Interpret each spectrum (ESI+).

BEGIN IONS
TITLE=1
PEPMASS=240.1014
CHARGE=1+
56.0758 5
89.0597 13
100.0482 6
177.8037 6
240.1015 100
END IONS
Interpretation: Best ion formula, uncertain: C15H14NO2+. Retention time: 35 s.

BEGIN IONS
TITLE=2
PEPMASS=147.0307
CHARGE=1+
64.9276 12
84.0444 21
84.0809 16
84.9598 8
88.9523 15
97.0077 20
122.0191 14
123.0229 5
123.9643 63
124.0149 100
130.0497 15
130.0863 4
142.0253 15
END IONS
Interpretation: No formula scored well. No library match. Retention time: 36 s.

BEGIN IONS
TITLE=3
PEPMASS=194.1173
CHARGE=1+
58.0655 13 C3H8N+
89.0597 100
107.0702 7
133.0858 21
135.0439 50 C8H7O2+ (C3H9N lost)
194.1174 84 precursor
END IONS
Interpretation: Best ion formula, uncertain: C11H16NO2+. Retention time: 36 s.
Structure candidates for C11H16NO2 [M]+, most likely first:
- (3-carboxyphenyl)methyl-trimethylazanium, C[N+](C)(C)Cc1cccc(C(=O)O)c1 27%
- (4-carboxyphenyl)methyl-trimethylazanium, C[N+](C)(C)Cc1ccc(C(=O)O)cc1 5%
- not listed 68%

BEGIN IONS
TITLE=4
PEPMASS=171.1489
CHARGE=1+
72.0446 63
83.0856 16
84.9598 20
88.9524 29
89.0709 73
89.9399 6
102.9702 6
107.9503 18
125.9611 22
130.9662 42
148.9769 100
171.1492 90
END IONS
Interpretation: Best ion formula, uncertain: C9H19N2O+. Retention time: 37 s.

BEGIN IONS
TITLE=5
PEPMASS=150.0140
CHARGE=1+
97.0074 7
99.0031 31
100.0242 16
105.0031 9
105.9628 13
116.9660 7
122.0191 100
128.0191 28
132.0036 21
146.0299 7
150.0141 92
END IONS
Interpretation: Neutral losses: H2O to 132.0036, CO to 122.0191. No formula scored well. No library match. Retention time: 37 s.

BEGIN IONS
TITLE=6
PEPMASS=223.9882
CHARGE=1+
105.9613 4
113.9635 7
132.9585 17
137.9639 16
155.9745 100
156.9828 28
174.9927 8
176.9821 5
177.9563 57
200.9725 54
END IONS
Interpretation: Likely inorganic or metal-containing ion. Retention time: 37 s.

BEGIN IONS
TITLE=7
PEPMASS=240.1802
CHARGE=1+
89.0597 64 C4H9O2+
107.0703 8 C4H11O3+ from *OCCOCCO
133.0860 33
151.0966 7 C6H15O4+ from *OCCOCCOCCO
177.1117 9 C8H17O4+ (C2H9NO lost)
195.1225 100 C8H19O5+ (C2H7N lost)
196.1261 6
END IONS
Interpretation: Likely 3,6,9,12-Tetraoxatetradecan-1-ol, CCOCCOCCOCCOCCO (C10H22O5, [M+NH4]+). Class: Organooxygen compounds. Retention time: 37 s.
Structure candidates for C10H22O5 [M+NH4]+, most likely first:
- 3,6,9,12-Tetraoxatetradecan-1-ol, CCOCCOCCOCCOCCO 73%
- not listed 27%

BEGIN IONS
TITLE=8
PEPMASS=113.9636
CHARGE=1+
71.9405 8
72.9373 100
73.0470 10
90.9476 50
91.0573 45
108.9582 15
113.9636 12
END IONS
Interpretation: Reads as iron adduct ion (FeC2H4NO+). Retention time: 37 s.

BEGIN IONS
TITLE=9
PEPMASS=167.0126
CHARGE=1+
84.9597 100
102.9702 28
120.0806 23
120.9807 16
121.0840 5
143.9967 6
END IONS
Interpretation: Reads as calcium adduct ion (CaC5H7N2O2+). Retention time: 38 s.

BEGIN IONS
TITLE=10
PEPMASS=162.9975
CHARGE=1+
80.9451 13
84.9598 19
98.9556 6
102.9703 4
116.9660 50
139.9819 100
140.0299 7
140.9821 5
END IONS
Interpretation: Likely inorganic or metal-containing ion. This scan alone may not settle the call. Retention time: 38 s.

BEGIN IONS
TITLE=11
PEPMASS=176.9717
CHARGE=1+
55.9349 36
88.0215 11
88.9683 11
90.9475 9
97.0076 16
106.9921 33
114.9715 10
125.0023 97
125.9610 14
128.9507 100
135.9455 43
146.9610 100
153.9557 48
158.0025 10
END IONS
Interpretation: Likely inorganic or metal-containing ion. Retention time: 39 s.

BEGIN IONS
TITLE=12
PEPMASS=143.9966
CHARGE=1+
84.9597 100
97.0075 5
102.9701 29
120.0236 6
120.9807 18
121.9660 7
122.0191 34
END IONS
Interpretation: Likely inorganic or metal-containing ion. This scan alone may not settle the call. Retention time: 40 s.

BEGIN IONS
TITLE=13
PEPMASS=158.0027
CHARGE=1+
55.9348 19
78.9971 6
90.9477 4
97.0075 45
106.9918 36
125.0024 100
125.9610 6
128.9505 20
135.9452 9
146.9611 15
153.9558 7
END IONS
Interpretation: Likely inorganic or metal-containing ion. This scan alone may not settle the call. Retention time: 41 s.

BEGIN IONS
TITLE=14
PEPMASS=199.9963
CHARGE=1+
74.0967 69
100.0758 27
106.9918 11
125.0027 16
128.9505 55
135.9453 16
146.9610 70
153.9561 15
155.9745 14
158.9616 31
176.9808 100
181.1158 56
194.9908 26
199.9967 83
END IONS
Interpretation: Likely inorganic or metal-containing ion. Retention time: 42 s.

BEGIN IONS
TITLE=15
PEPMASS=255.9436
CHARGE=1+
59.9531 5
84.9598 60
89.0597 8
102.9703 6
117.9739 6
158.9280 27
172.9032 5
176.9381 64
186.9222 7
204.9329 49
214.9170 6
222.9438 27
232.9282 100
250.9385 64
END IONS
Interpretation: Likely inorganic or metal-containing ion. Retention time: 43 s.

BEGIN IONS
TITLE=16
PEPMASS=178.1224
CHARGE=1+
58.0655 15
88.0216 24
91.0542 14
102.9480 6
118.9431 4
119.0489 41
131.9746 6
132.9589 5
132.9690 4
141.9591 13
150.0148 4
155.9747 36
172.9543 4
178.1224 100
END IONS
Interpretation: Composition C11H16NO+; not identified further. Retention time: 45 s.

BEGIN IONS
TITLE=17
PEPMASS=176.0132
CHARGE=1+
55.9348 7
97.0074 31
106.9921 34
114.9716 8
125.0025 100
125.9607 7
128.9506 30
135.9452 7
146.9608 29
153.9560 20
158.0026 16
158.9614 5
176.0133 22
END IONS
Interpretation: Likely inorganic or metal-containing ion. This scan alone may not settle the call. Retention time: 47 s.

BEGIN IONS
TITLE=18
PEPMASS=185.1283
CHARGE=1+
84.9597 13
98.0601 7 C5H8NO+ (C4H9NO lost)
100.0757 6 C5H10NO+ (C4H7NO lost)
117.9796 7
125.1072 25 C7H13N2+ (C2H4O2 lost)
126.0913 100 C7H12NO+ (C2H5NO lost)
127.0945 4
143.1179 15 C7H15N2O+ (C2H2O lost)
185.1283 18 precursor
END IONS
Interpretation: [M+H]+ of C9H16N2O2; a weak lead is N-[3-(2-oxopyrrolidin-1-yl)propyl]acetamide, CC(=O)NCCCN1CCCC1=O or something close to it. Retention time: 49 s.
Structure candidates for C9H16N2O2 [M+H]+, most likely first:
- N-[3-(2-oxopyrrolidin-1-yl)propyl]acetamide, CC(=O)NCCCN1CCCC1=O 38%
- not listed 62%

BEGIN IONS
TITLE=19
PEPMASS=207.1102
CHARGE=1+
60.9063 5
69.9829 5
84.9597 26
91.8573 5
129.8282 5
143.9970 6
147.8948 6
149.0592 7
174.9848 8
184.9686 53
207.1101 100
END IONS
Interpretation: Composition C9H16N2NaO2+; not identified further. This ion alone may not settle the call. Retention time: 50 s.

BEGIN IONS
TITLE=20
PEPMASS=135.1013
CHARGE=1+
73.0650 100 C4H9O+ from *CCOCC
84.9598 10
89.0597 21 C4H9O2+ (C2H6O lost)
97.0076 20
107.0491 7
117.9599 5
END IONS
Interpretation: Likely 2-(2-Ethoxyethoxy)ethanol, CCOCCOCCO (C6H14O3, [M+H]+). Class: Organooxygen compounds. Retention time: 52 s.
Structure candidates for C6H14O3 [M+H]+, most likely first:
- 2-(2-Ethoxyethoxy)ethanol, CCOCCOCCO 78%
- not listed 22%

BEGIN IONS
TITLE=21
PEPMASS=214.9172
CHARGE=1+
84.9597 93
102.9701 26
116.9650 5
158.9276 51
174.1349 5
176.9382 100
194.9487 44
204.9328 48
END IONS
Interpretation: Likely inorganic or metal-containing ion. Retention time: 58 s.

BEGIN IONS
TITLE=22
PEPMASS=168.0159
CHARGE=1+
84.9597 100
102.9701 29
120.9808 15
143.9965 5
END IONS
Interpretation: Likely inorganic or metal-containing ion. Retention time: 61 s.

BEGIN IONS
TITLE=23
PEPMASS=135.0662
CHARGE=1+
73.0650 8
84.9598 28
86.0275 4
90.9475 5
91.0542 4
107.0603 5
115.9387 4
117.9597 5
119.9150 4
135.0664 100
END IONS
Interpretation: Best ion formula, uncertain: C6H7N4+. This scan alone may not settle the call. Retention time: 64 s.

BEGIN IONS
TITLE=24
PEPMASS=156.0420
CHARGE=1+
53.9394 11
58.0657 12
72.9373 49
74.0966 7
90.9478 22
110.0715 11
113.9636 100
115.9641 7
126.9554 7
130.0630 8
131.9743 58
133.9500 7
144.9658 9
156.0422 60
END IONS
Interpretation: Likely inorganic or metal-containing ion. This scan alone may not settle the call. Retention time: 64 s.

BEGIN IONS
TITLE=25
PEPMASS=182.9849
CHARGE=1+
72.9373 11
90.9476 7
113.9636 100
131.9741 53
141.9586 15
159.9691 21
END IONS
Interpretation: Likely inorganic or metal-containing ion. Retention time: 65 s.

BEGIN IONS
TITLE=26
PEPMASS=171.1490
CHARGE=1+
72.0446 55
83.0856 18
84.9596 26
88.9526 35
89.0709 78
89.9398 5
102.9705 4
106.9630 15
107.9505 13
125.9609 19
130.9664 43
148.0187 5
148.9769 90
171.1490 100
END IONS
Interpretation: Best ion formula, uncertain: C9H19N2O+. Retention time: 67 s.

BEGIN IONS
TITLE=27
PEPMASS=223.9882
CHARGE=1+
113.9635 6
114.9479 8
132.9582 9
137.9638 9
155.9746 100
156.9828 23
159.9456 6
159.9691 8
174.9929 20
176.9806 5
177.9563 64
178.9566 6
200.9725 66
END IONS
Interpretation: Likely inorganic or metal-containing ion. Retention time: 67 s.

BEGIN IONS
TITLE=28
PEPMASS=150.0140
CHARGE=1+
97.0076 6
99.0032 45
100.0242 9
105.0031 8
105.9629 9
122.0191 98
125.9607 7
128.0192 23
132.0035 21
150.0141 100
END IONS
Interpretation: Neutral losses: H2O to 132.0035, CO to 122.0191. No formula scored well. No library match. Retention time: 68 s.

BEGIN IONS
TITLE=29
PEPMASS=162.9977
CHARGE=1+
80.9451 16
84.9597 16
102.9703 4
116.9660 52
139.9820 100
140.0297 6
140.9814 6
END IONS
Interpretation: Likely inorganic or metal-containing ion. Retention time: 68 s.

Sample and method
Species: Homo sapiens
MS platform: Q Exactive
Preparation in this study: 80% ethanol extraction of NIST SRM 1950; UHPLC on Phenomenex Kinetex (1.3, 1.7, 2.6 um) and Luna (1.6 um Polar, PS) C18 columns; Thermo Q Exactive, positive mode, DDA MS2.
Dose: dilution factor 25
Method: Kinetex 2.6 um C18
Material: serum (NIST SRM 1950)
Extract: 80% ethanol
Study: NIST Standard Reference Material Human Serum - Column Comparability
